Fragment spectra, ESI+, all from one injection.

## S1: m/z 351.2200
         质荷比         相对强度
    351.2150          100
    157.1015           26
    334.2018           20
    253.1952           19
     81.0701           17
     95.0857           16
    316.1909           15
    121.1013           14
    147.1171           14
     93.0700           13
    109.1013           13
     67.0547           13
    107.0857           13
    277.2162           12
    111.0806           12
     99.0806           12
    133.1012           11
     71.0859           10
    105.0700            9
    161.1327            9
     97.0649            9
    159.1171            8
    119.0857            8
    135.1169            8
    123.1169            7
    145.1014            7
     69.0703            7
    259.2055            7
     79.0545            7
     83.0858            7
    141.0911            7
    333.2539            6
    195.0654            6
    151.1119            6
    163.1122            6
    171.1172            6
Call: Fragments with one fitting formula: 171.1172 C13H15+, 163.1122 C11H15O+, 161.1327 C12H17+, 159.1171 C12H15+, 157.1015 C12H13+, 151.1119 C10H15O+, 147.1171 C11H15+, 145.1014 C11H13+, 135.1169 C10H15+, 133.1012 C10H13+, 123.1169 C9H15+, 121.1013 C9H13+, 119.0857 C9H11+, 111.0806 C7H11O+, 109.1013 C8H13+, 107.0857 C8H11+, 105.0700 C8H9+, 99.0806 C6H11O+, 97.0649 C6H9O+, 95.0857 C7H11+, 93.0700 C7H9+, 83.0858 C6H11+, 81.0701 C6H9+, 79.0545 C6H7+, 71.0859 C5H11+, 69.0703 C5H9+, 67.0547 C5H7+. RT 2.8 min.

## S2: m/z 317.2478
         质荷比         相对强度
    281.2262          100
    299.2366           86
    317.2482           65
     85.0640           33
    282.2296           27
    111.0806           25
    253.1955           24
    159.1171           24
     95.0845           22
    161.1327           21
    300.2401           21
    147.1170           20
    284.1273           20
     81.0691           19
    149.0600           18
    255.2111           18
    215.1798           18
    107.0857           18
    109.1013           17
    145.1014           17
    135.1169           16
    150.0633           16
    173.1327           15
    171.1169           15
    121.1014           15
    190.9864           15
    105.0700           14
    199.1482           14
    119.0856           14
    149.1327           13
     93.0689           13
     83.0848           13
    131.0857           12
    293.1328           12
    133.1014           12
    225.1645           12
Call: Tentatively pregnenolone, CC(=O)C1CCC2C3CC=C4CC(O)CCC4(C)C3CCC12C (C21H32O2, [M+H]+). Estimated probability 0.50. RT 2.9 min.
Peak assignments: 81.0691: C6H9+ | 83.0848: C6H11+ | 85.0640: C5H9O+ | 105.0700: C8H9+ | 107.0857: C8H11+ | 109.1013: C8H13+ | 111.0806: C7H11O+ | 119.0856: C9H11+ | 121.1014: C9H13+ | 131.0857: C10H11+ | 133.1014: C10H13+ | 135.1169: C10H15+ | 145.1014: C11H13+ | 147.1170: C11H15+ | 149.0600: C9H9O2+ | 149.1327: C11H17+ | 159.1171: C12H15+ | 161.1327: C12H17+ | 171.1169: C13H15+ | 173.1327: C13H17+ | 199.1482: C15H19+ | 215.1798: C16H23+ | 253.1955: C19H25+ (C2H8O2 lost) | 255.2111: C19H27+ (C2H6O2 lost) | 281.2262: C21H29+ (2 H2O lost) | 299.2366: C21H31O+ (H2O lost) | 317.2482: C21H33O2+ (precursor)
Ranked candidates for C21H32O2 [M+H]+: pregnenolone, CC(=O)C1CCC2C3CC=C4CC(O)CCC4(C)C3CCC12C: 50% | CC(=O)C1CCC2C3CC=C4CCCC(O)C4(C)C3CCC12C: 5% | other: 45%

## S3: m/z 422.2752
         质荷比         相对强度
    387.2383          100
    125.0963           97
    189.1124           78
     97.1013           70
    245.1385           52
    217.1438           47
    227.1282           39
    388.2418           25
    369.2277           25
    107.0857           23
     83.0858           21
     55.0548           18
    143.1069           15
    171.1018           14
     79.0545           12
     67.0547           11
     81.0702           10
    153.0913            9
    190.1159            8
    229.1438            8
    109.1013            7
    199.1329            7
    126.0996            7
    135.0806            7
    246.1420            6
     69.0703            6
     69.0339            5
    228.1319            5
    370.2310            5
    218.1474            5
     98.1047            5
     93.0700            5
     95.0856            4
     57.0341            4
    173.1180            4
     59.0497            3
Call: Ion formula probably C20H40NO8+. RT 3.0 min.
Peak assignments: 55.0548: C4H7+ | 67.0547: C5H7+ | 69.0339: C4H5O+ | 69.0703: C5H9+ | 79.0545: C6H7+ | 81.0702: C6H9+ | 83.0858: C6H11+ | 93.0700: C7H9+ | 97.1013: C7H13+ | 107.0857: C8H11+ | 109.1013: C8H13+ | 125.0963: C8H13O+ | 135.0806: C9H11O+ | 143.1069: C8H15O2+ | 153.0913: C9H13O2+ | 171.1018: C9H15O3+ | 189.1124: C9H17O4+ | 199.1329: C11H19O3+ | 217.1438: C11H21O4+ | 227.1282: C12H19O4+ | 229.1438: C12H21O4+ | 245.1385: C12H21O5+ | 369.2277: C20H33O6+ (2 H2O + NH3 lost) | 387.2383: C20H35O7+ (H2O + NH3 lost)

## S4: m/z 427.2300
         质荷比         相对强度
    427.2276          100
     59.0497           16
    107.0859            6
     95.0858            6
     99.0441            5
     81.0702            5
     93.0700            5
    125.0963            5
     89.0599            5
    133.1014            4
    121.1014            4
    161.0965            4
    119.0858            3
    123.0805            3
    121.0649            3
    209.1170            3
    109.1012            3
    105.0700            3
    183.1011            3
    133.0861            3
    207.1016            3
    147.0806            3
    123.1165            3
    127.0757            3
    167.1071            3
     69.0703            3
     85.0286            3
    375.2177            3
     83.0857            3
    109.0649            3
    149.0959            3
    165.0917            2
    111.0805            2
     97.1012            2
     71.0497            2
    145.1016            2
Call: Fragments with one fitting formula: 145.1016 C11H13+, 133.1014 C10H13+, 127.0757 C7H11O2+, 125.0963 C8H13O+, 123.1165 C9H15+, 121.1014 C9H13+, 119.0858 C9H11+, 109.1012 C8H13+, 109.0649 C7H9O+, 107.0859 C8H11+, 105.0700 C8H9+, 97.1012 C7H13+, 95.0858 C7H11+, 93.0700 C7H9+, 89.0599 C4H9O2+, 85.0286 C4H5O2+, 83.0857 C6H11+, 81.0702 C6H9+, 71.0497 C4H7O+, 69.0703 C5H9+, 59.0497 C3H7O+. Commonly read as 89.0599 (polyethylene glycol unit), though other structures fit. Ranked ion formulas (unconfirmed): C20H36NaO8+, score 0.10. RT 3.0 min.

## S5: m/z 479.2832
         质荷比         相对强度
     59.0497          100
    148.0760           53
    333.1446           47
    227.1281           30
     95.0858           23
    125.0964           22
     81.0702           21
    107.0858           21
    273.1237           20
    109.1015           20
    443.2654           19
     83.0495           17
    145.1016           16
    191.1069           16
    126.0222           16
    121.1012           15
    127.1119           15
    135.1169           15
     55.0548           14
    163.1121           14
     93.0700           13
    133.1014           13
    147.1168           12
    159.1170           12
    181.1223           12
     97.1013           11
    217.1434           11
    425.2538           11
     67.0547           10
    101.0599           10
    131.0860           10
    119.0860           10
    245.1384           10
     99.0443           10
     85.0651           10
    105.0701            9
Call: Fragments with one fitting formula: 163.1121 C11H15O+, 159.1170 C12H15+, 147.1168 C11H15+, 145.1016 C11H13+, 135.1169 C10H15+, 133.1014 C10H13+, 131.0860 C10H11+, 125.0964 C8H13O+, 121.1012 C9H13+, 119.0860 C9H11+, 109.1015 C8H13+, 107.0858 C8H11+, 105.0701 C8H9+, 101.0599 C5H9O2+, 99.0443 C5H7O2+, 97.1013 C7H13+, 95.0858 C7H11+, 93.0700 C7H9+, 85.0651 C5H9O+, 83.0495 C5H7O+, 81.0702 C6H9+, 67.0547 C5H7+, 59.0497 C3H7O+, 55.0548 C4H7+. RT 3.0 min.

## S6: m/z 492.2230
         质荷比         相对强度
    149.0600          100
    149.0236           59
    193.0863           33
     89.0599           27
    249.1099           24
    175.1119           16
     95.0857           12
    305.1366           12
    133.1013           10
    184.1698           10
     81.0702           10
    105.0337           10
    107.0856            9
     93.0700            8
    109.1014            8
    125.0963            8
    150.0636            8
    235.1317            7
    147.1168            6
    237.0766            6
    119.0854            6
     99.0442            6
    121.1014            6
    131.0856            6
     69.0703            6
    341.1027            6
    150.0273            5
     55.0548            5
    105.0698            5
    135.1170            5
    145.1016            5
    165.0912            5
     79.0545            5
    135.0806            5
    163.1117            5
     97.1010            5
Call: C25H34NO9+; most likely C25H30O9 as [M+NH4]+. No structure assigned. Estimated probability 0.79. RT 3.3 min.
Peak assignments: 55.0548: C4H7+ | 69.0703: C5H9+ | 79.0545: C6H7+ | 81.0702: C6H9+ | 89.0599: C4H9O2+ | 93.0700: C7H9+ | 95.0857: C7H11+ | 97.1010: C7H13+ | 99.0442: C5H7O2+ | 105.0337: C7H5O+ | 105.0698: C8H9+ | 107.0856: C8H11+ | 109.1014: C8H13+ | 119.0854: C9H11+ | 121.1014: C9H13+ | 125.0963: C8H13O+ | 131.0856: C10H11+ | 133.1013: C10H13+ | 135.0806: C9H11O+ | 135.1170: C10H15+ | 145.1016: C11H13+ | 147.1168: C11H15+ | 149.0236: C8H5O3+ | 149.0600: C9H9O2+ | 163.1117: C11H15O+ | 165.0912: C10H13O2+ | 175.1119: C12H15O+ | 184.1698: C11H22NO+ | 193.0863: C11H13O3+ | 237.0766: C12H13O5+

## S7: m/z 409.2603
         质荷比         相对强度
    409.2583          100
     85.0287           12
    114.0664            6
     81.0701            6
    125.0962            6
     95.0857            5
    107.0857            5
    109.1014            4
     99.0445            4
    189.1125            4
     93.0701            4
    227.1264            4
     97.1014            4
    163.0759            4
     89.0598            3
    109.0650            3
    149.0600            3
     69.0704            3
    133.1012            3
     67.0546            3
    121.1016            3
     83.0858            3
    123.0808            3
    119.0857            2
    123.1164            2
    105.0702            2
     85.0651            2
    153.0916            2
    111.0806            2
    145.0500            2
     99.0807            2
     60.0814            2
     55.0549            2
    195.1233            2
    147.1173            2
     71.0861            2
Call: Fragments with one fitting formula: 147.1173 C11H15+, 133.1012 C10H13+, 125.0962 C8H13O+, 123.1164 C9H15+, 123.0808 C8H11O+, 121.1016 C9H13+, 119.0857 C9H11+, 114.0664 C4H8N3O+, 111.0806 C7H11O+, 109.1014 C8H13+, 109.0650 C7H9O+, 107.0857 C8H11+, 105.0702 C8H9+, 99.0807 C6H11O+, 99.0445 C5H7O2+, 97.1014 C7H13+, 95.0857 C7H11+, 93.0701 C7H9+, 89.0598 C4H9O2+, 85.0651 C5H9O+, 85.0287 C4H5O2+, 83.0858 C6H11+, 81.0701 C6H9+, 71.0861 C5H11+, 69.0704 C5H9+, 67.0546 C5H7+, 60.0814 C3H10N+, 55.0549 C4H7+. Commonly read as 89.0598 (polyethylene glycol unit), 85.0287 (the acylcarnitine marker), though other structures fit. RT 3.3 min.

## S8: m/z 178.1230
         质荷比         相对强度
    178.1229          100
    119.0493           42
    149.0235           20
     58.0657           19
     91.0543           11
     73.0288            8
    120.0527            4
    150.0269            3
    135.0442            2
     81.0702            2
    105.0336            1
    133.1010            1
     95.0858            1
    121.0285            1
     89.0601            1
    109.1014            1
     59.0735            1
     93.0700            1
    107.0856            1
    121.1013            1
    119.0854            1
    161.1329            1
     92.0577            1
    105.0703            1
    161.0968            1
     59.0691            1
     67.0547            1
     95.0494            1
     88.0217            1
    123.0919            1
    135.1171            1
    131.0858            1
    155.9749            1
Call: C11H16NO+; most likely C11H16NO as [M]+. No structure assigned. Estimated probability 0.88. RT 3.4 min.
Peak assignments: 58.0657: C3H8N+ | 91.0543: C7H7+ (C4H9NO lost) | 119.0493: C8H7O+ (C3H9N lost) | 178.1229: C11H16NO+ (precursor)
Ranked candidates for C11H16NO [M]+: (2-formylphenyl)methyl-trimethylazanium, C[N+](C)(C)Cc1ccccc1C=O: 30% | (3-formylphenyl)methyl-trimethylazanium, C[N+](C)(C)Cc1cccc(C=O)c1: 25% | trimethyl(phenacyl)azanium, C[N+](C)(C)CC(=O)c1ccccc1: 9% | other: 36%

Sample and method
Species: Homo sapiens
Acquired on: Q Exactive
Sample: material: feces; time: day 7; extract: ethanol-water (9:1); method: C18 reverse phase, positive ESI, Q Exactive
Accession: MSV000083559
